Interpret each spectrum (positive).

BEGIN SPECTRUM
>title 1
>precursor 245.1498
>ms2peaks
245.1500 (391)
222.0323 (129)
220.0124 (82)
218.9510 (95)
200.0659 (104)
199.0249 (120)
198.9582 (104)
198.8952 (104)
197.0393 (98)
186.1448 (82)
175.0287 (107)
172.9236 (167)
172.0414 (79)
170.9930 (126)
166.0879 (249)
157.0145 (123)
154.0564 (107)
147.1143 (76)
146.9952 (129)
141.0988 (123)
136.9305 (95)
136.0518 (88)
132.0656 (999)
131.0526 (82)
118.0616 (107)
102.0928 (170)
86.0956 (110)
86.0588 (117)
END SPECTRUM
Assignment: Likely formula C11H20N2O4 ([M+H]+, ion C11H21N2O4+). Observed at 92 s.

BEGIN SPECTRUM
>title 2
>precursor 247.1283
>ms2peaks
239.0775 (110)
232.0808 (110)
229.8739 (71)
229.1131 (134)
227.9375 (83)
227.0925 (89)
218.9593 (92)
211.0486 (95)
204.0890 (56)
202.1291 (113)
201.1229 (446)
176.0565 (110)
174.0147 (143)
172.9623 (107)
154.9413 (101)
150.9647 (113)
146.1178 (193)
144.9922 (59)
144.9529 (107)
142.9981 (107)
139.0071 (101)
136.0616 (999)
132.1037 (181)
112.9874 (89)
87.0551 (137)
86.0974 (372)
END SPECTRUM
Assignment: Mass differences fit CH2O2 to 201.1229. By mass alone: 87.0551 C3H7N2O+, 86.0974 C5H12N+. Formula: undetermined. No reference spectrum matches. Observed at 116 s.

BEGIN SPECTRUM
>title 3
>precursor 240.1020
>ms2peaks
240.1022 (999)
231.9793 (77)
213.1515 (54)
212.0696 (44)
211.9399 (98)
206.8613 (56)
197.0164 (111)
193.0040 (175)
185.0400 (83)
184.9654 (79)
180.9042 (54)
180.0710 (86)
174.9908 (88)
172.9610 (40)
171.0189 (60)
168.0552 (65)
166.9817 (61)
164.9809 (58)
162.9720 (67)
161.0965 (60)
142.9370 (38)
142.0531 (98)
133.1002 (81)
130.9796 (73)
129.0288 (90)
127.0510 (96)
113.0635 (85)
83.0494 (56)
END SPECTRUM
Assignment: Formula: undetermined. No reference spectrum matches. Observed at 122 s.

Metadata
Organism or sample type: Mus musculus
Mass spectrometer: maXis 4G
Study design: Plasma from portal vein and peripheral blood of germ-free and specific-pathogen-free mice was profiled to see how the gut microbiota shapes circulating metabolites such as bile acids. Each sample was run undiluted and at 10x dilution.
Material: peripheral blood plasma
Dose: undiluted
Setting: germ-free
Extract: methanol
Study: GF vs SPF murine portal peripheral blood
